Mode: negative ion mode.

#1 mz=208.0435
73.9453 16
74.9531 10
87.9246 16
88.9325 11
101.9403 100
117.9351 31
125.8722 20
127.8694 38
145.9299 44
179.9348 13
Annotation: Reads as inorganic or metal-containing ion. Confidence 0.80. The spectrum may be mixed. Observed at 5.3 min. CE 35.

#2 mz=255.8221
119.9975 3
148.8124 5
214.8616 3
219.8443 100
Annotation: Reads as inorganic or metal-containing ion. Confidence 0.65. Observed at 5.4 min. CE 35.

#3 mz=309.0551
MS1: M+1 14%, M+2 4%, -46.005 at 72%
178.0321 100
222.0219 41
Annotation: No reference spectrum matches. Tentative formulas, best first: C13H13N2O5S- (score 0.72, explains 65%). Under C13H13N2O5S-: main product ions: 222.0219 C10H8NO3S-, 178.0321 C9H8NOS-. Observed at 5.4 min. CE 35.

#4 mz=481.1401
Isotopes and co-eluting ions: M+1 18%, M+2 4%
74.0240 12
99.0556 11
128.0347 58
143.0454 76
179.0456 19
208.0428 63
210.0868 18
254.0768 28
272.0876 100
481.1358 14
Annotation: Tentative composition C20H25N4O8S-. Confidence 0.55. Observed at 5.7 min. CE 35.
Peak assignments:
- 74.0240 C2H4NO2-
- 99.0556 C4H7N2O-
- 128.0347 C5H6NO3-
- 143.0454 C5H7N2O3-
- 179.0456 C8H7N2O3-
- 208.0428 C10H10NO2S-
- 210.0868 C9H12N3O3-
- 254.0768 C10H12N3O5-
- 272.0876 C10H14N3O6-
- 481.1358 precursor

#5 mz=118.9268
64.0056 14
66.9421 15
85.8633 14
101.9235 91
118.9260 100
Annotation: Reads as inorganic or metal-containing ion. Confidence 0.65. Observed at 5.9 min. CE 35.

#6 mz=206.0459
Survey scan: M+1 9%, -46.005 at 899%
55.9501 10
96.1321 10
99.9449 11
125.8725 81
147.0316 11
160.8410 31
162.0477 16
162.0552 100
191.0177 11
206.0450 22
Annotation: Tentative composition C10H8NO4-. Much of the strong signal is not assigned to this ion. Observed at 6.0 min. CE 35.

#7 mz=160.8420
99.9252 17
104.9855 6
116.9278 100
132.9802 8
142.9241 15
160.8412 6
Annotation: Reads as inorganic or metal-containing ion. Confidence 0.80. The spectrum may be mixed. Observed at 6.2 min. CE 35.

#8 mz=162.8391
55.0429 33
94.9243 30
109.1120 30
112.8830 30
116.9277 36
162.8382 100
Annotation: Reads as inorganic or metal-containing ion. Confidence 0.65. The spectrum may be mixed. Observed at 6.2 min. CE 35.

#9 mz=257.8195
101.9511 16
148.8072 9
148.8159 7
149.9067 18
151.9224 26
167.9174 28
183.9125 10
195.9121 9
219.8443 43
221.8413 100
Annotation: Reads as inorganic or metal-containing ion. Confidence 0.80. Observed at 6.2 min. CE 35.

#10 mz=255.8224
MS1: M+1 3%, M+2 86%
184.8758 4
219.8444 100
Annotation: Reads as inorganic or metal-containing ion. Confidence 0.65. Observed at 6.3 min. CE 35.

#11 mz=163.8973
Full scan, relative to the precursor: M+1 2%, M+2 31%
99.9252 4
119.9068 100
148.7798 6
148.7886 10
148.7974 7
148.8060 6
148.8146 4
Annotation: Reads as inorganic or metal-containing ion. Confidence 0.80. Observed at 6.3 min. CE 35.

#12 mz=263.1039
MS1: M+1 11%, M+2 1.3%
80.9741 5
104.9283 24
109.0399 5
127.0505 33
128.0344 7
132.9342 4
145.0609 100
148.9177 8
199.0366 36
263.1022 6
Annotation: [M-H]- of C13H16N2O4, probably Phenylacetylglutamine, NC(=O)CCC(NC(=O)Cc1ccccc1)C(=O)O. Confidence 0.75. Observed at 6.8 min. CE 35.
Peak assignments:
- 109.0399 C5H5N2O-
- 127.0505 C5H7N2O2-
- 128.0344 C5H6NO3- from *C(CCC(N)=O)C(=O)O
- 145.0609 C5H9N2O3- from *NC(CCC(N)=O)C(=O)O
- 263.1022 precursor
Structure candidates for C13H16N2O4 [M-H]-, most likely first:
- Phenylacetylglutamine, NC(=O)CCC(NC(=O)Cc1ccccc1)C(=O)O 75%
- none of these 25%

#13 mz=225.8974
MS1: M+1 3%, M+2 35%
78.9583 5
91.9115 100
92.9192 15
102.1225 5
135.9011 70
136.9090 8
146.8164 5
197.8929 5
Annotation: Reads as inorganic or metal-containing ion. Confidence 0.80. Observed at 6.9 min. CE 35.

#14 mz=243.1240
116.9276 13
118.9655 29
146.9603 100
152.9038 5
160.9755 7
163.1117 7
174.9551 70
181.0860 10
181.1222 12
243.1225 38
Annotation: Ion formula C12H19O5-; adduct and structure open. A better scan would help confirm this. Much of the strong signal is not assigned to this ion. The spectrum may be mixed. Observed at 8.0 min. CE 35.

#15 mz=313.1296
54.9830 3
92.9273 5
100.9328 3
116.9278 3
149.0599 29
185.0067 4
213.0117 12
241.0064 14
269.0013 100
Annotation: Ion formula C15H21O7-; adduct and structure open. Another ion of the same compound would help confirm this. Much of the strong signal is not assigned to this ion. The spectrum may be mixed. Observed at 8.5 min. CE 35.

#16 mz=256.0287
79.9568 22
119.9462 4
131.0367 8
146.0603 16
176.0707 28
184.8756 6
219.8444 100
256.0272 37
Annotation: Reads as inorganic or metal-containing ion. Confidence 0.65. The spectrum may be mixed. Observed at 8.8 min. CE 35.

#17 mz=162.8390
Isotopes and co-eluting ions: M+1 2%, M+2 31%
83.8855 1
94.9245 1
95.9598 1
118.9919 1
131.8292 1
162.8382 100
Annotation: Reads as inorganic or metal-containing ion. Confidence 0.65. Observed at 8.9 min. CE 35.

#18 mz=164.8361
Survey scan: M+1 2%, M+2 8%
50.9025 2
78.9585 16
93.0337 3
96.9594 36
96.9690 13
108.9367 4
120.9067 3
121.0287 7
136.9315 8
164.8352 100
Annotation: Reads as inorganic or metal-containing ion. Confidence 0.80. Observed at 8.9 min. CE 35.

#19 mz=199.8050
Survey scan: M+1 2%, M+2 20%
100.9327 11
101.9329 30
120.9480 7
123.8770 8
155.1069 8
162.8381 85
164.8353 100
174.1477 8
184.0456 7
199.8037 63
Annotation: Reads as inorganic or metal-containing ion. Confidence 0.80. Observed at 8.9 min. CE 35.

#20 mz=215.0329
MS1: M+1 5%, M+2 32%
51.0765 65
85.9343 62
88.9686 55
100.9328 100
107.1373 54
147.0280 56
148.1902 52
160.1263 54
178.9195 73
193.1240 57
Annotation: Tentative composition C5H12O7P-. A better scan would help confirm this. Much of the strong signal is not assigned to this ion. Observed at 9.0 min. CE 35.

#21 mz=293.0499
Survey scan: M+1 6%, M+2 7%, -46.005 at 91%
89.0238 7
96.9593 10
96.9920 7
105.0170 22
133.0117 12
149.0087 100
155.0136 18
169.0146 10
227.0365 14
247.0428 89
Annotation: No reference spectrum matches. No confident formula. Losses from the precursor: CH2O2 to 247.0428. Observed at 9.2 min. CE 35.

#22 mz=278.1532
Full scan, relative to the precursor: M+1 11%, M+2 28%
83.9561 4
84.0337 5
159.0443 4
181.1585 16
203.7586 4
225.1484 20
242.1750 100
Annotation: C13H25ClNO3-; most likely C13H25NO3 as [M+Cl]-. No structure assigned. Another ion of the same compound would help confirm this. Confidence 0.90. Observed at 9.3 min. CE 35.
Peak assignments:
- 181.1585 C12H21O-
- 242.1750 C13H24NO3-

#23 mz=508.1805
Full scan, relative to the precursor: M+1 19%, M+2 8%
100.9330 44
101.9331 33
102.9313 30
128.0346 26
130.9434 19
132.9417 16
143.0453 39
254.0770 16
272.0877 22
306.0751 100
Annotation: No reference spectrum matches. No confident formula. Observed at 9.5 min. CE 35.

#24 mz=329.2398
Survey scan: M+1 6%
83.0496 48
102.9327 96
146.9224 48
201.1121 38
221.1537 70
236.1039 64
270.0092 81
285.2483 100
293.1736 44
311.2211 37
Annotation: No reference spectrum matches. No confident formula. Losses from the precursor: CO2 to 285.2483. Observed at 9.8 min. CE 35.

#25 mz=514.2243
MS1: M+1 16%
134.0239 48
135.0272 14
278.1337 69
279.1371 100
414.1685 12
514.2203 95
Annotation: [M-H]- of C31H31FN2O4; a weak lead is CC(C)c1c(C(=O)Nc2ccccc2)c(-c2ccccc2)c(-c2ccc(F)cc2)n1CCC(O)CC(=O)O or something close to it. What was isolated is the M+1 isotope of that ion. Confidence 0.51. Observed at 9.8 min. CE 35.

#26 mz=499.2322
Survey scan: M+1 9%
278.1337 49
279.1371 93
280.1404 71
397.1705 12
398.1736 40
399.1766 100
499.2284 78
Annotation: C31H30FN2O3-; most likely C31H31FN2O3 as [M-H]-. No structure assigned. What was isolated is the M+2 isotope of that ion. Confidence 0.72. Observed at 9.9 min. CE 35.

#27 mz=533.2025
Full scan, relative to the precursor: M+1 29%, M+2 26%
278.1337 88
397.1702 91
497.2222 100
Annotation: C31H31ClFN2O3-; most likely C31H31FN2O3 as [M+Cl]-. No structure assigned. Another ion of the same compound would help confirm this. Confidence 0.73. Observed at 9.9 min. CE 35.
Peak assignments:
- 278.1337 C19H17FN-
- 497.2222 C31H30FN2O3-

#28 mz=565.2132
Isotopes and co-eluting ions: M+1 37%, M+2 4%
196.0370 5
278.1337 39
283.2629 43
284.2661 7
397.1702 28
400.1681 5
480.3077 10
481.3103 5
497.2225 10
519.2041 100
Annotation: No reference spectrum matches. Tentative formulas, best first: C18H38N4O14P- (score 0.32, explains 78%). Losses from the precursor: CH2O2 to 519.2041. Observed at 10.0 min. CE 35.

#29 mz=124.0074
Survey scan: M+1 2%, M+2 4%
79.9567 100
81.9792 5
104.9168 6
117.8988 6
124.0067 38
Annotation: [M-H]- of C2H7NO3S; a weak lead is Taurine, NCCS(=O)(=O)O or something close to it. Confidence 0.52. Observed at 10.0 min. CE 35.
Structure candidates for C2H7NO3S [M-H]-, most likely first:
- Taurine, NCCS(=O)(=O)O 48%
- dimethylsulfamic acid, CN(C)S(=O)(=O)O 4%
- none of these 48%

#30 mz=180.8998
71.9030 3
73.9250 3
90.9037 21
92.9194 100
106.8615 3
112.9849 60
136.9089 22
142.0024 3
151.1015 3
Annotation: Reads as inorganic or metal-containing ion. Confidence 0.80. The spectrum may be mixed. Observed at 10.1 min. CE 35.

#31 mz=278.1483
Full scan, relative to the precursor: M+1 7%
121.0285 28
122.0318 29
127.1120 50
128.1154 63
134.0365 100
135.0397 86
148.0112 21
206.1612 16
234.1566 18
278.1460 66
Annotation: Ion formula C16H21O4-; adduct and structure open. What was isolated is the M+1 isotope of that ion. Observed at 10.2 min. CE 35.

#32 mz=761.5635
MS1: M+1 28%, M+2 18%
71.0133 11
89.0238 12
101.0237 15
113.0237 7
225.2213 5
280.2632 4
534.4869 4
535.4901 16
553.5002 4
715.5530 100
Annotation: Ion formula C41H78NO11-; adduct and structure open. What was isolated is the M+1 isotope of that ion. Observed at 10.6 min. CE 35.

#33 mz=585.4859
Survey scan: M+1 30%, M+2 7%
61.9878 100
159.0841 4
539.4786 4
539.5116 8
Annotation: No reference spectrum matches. Tentative formulas, best first: C33H65N2O6- (score 0.64, explains 46%). Observed at 11.0 min. CE 35.

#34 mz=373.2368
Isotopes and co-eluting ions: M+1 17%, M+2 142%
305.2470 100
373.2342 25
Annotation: A weak lead: FA 20:3, C20H34O2, [M-H+HCOONa]-. Another ion of the same compound would help confirm this. Confidence 0.67. Observed at 11.0 min. CE 35.
Peak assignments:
- 305.2470 C20H33O2-
- 373.2342 precursor

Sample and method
Source: Homo sapiens
MS platform: Thermo Fusion Tribrid Orbitrap
Preparation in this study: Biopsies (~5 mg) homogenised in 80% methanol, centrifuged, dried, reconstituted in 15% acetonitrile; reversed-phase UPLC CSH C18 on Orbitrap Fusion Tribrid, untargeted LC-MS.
Sample metadata: material: colon biopsy; treatment: before FMT-AID; clinical group: ulcerative colitis; sample source: Biopsy; factor: Pre-FMT
Study: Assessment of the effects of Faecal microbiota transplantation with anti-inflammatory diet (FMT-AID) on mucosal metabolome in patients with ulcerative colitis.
